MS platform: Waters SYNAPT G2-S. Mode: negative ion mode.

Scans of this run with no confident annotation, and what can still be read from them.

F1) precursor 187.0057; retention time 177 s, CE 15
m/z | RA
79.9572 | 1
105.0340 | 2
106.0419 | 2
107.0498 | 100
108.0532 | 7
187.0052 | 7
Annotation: Ion C7H7O4S-, likely [M-H]- of C7H8O4S; structure open. This scan alone may not settle the call. Confidence 0.92.
Peak assignments: 187.0052 C7H7O4S- precursor; 107.0498 C7H7O-
Chance of each structure for C7H8O4S [M-H]-: p-Cresol sulfate, Cc1ccc(OS(=O)(=O)O)cc1: 37%; o-cresol sulfate, Cc1ccccc1OS(=O)(=O)O: 4%; (3-methylphenyl) hydrogen sulfate, Cc1cccc(OS(=O)(=O)O)c1: 4%; none of these: 55%

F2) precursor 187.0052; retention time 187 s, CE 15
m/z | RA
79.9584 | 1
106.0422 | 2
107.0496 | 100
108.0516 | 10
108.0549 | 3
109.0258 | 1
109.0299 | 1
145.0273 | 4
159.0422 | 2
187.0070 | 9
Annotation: Likely p-Cresol sulfate, Cc1ccc(OS(=O)(=O)O)cc1 (C7H8O4S, [M-H]-). Confidence 0.84.
Peak assignments: 187.0070 C7H7O4S- precursor; 107.0496 C7H7O- from *Oc1ccc(C)cc1
Chance of each structure for C7H8O4S [M-H]-: p-Cresol sulfate, Cc1ccc(OS(=O)(=O)O)cc1: 84%; none of these: 16%

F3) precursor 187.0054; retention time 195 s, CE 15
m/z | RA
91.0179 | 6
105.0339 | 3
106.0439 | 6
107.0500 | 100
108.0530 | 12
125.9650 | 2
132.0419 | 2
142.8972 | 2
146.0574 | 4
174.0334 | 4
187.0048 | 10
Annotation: Likely p-Cresol sulfate, Cc1ccc(OS(=O)(=O)O)cc1 (C7H8O4S, [M-H]-). Confidence 0.83.
Peak assignments: 107.0500 C7H7O- from *Oc1ccc(C)cc1
Chance of each structure for C7H8O4S [M-H]-: p-Cresol sulfate, Cc1ccc(OS(=O)(=O)O)cc1: 83%; none of these: 17%

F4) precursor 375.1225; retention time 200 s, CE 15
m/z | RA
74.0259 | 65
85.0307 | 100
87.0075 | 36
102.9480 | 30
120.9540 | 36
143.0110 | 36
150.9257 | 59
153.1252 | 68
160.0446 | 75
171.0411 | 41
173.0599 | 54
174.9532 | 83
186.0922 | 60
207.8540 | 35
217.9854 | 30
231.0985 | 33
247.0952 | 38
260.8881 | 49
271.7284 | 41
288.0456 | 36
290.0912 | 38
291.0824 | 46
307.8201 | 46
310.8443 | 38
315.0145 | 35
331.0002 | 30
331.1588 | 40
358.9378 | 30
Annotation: Formula: undetermined. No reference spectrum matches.

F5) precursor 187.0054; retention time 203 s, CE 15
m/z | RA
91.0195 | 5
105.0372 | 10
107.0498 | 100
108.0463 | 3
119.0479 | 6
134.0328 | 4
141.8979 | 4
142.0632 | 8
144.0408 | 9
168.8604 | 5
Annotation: Likely p-Cresol sulfate, Cc1ccc(OS(=O)(=O)O)cc1 (C7H8O4S, [M-H]-). This scan alone may not settle the call. Confidence 0.78.
Peak assignments: 107.0498 C7H7O- from *Oc1ccc(C)cc1
Chance of each structure for C7H8O4S [M-H]-: p-Cresol sulfate, Cc1ccc(OS(=O)(=O)O)cc1: 78%; none of these: 22%

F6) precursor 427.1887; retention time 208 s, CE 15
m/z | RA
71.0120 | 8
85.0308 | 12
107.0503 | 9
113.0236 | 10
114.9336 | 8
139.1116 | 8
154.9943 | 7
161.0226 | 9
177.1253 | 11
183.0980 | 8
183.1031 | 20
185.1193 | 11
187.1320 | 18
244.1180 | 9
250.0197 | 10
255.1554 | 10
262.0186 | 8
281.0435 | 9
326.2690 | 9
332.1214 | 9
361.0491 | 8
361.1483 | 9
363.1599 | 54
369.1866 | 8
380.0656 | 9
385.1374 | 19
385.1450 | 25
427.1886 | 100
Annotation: Mass differences fit C3H6 to 385.1450. Formula: undetermined. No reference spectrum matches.

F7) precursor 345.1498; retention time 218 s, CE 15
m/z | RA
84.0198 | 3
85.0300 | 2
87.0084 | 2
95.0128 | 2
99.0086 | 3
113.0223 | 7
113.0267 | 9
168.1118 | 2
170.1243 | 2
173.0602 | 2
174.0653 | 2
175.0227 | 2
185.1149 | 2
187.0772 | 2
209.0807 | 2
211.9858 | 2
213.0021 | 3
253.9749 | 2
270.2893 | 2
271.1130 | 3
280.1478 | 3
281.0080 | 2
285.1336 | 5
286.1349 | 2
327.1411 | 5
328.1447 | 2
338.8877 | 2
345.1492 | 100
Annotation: Mass differences fit H2O to 327.1411. Formula: undetermined. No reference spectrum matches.

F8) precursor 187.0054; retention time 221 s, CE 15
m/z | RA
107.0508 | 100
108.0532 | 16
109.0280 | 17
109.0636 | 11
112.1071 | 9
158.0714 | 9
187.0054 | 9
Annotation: Likely p-Cresol sulfate, Cc1ccc(OS(=O)(=O)O)cc1 (C7H8O4S, [M-H]-). This scan alone may not settle the call. Confidence 0.78.
Peak assignments: 187.0054 C7H7O4S- precursor; 107.0508 C7H7O- from *Oc1ccc(C)cc1
Chance of each structure for C7H8O4S [M-H]-: p-Cresol sulfate, Cc1ccc(OS(=O)(=O)O)cc1: 78%; none of these: 22%

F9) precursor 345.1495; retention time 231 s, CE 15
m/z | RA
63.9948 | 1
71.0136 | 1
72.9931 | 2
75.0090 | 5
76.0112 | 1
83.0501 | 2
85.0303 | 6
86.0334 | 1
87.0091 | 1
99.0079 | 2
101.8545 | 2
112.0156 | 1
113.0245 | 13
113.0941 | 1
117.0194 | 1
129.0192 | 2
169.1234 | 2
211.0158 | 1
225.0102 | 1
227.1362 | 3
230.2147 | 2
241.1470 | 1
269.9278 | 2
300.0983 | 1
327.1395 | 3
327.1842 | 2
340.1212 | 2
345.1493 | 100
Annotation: Mass differences fit H2O to 327.1395. Tentative formulas, best first: C15H25N2O5S- 0.28. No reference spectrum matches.

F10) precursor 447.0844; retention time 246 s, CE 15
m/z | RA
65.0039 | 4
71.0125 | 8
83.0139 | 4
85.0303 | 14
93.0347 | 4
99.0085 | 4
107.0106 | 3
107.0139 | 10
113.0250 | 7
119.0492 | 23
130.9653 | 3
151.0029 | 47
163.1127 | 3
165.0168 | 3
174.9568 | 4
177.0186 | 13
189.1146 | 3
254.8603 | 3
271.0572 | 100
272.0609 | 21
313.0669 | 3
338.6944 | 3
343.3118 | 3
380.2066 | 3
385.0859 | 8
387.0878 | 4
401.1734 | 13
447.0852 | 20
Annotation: Tentative formulas, best first: C23H15N2O8- 0.18. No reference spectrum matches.

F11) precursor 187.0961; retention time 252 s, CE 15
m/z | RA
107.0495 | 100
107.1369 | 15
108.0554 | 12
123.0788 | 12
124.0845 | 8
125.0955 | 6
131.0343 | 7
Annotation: Ion C9H15O4-, likely [M-H]- of C9H16O4; structure open. This scan alone may not settle the call. Confidence 0.87. The spectrum may be mixed.
Peak assignments: 131.0343 C5H7O4-; 107.0495 C7H7O-

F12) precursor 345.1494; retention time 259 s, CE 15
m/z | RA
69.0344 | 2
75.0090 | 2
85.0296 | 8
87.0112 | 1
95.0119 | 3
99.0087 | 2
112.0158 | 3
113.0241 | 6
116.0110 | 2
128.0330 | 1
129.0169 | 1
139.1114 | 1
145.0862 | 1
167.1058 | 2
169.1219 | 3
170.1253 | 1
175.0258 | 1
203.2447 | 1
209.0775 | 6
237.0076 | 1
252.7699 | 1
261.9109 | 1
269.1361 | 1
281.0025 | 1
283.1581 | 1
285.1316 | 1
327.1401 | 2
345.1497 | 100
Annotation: Mass differences fit H2O to 327.1401. Formula: undetermined. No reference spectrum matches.

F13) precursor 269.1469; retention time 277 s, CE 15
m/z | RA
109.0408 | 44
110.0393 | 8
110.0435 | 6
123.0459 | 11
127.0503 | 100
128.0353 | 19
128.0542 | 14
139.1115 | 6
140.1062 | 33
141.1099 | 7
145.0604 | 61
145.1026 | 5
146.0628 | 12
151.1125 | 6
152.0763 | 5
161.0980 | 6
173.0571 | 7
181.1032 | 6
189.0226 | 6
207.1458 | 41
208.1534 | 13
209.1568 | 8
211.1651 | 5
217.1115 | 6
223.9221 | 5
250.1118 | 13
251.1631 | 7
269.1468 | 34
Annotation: Mass differences fit C5H7NO3 to 140.1062. Formula: undetermined. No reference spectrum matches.

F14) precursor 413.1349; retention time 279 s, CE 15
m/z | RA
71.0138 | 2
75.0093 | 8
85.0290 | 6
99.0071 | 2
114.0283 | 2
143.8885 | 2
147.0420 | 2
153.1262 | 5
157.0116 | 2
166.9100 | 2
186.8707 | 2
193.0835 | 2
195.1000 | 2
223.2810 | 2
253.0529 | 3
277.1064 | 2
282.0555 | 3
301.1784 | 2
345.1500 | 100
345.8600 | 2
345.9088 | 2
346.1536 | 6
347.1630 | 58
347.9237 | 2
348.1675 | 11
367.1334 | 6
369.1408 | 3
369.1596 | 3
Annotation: Tentative formulas, best first: C18H25N2O7S- 0.08. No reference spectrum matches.

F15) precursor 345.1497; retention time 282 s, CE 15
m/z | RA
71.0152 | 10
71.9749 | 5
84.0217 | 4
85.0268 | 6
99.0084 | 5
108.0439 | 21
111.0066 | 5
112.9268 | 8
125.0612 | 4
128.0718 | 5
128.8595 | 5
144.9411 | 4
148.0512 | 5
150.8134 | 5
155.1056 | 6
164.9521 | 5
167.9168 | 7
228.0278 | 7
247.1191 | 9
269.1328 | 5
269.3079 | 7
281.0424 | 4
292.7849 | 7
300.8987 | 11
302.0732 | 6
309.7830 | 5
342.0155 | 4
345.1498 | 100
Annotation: Formula: undetermined. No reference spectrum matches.

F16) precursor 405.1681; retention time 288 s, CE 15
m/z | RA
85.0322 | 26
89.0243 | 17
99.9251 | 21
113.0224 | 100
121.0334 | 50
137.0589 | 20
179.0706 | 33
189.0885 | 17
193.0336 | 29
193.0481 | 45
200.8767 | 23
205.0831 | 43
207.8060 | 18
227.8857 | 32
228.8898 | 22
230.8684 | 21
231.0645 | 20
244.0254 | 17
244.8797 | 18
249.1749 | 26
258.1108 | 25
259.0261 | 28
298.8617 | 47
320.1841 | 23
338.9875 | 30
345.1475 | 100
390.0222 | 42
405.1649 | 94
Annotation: Mass differences fit C2H4O2 to 345.1475. Formula: undetermined. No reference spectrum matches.

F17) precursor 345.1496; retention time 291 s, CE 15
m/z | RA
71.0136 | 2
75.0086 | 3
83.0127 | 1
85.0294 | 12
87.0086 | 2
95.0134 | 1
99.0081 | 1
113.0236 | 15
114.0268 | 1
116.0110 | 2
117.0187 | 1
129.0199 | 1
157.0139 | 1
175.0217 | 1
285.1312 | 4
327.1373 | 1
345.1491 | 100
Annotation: Tentative formulas, best first: C15H25N2O5S- 0.27. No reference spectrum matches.

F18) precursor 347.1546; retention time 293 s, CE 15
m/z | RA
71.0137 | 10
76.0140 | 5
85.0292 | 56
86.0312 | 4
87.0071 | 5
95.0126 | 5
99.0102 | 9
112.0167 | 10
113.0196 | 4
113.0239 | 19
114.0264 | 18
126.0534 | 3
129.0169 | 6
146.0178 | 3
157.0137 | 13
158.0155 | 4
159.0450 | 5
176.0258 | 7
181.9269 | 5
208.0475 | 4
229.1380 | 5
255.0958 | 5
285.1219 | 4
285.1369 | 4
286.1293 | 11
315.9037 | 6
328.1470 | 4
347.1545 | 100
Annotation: Formula: undetermined. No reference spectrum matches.

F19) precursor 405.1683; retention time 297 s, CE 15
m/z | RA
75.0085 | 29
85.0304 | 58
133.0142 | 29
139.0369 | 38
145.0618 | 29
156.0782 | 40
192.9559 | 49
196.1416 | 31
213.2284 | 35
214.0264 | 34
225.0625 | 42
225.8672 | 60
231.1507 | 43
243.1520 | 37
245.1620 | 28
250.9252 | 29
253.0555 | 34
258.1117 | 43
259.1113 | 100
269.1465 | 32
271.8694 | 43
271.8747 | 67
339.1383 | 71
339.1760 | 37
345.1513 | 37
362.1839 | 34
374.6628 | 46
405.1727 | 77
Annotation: Mass differences fit C6H10O4 to 259.1113. Formula: undetermined. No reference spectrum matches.
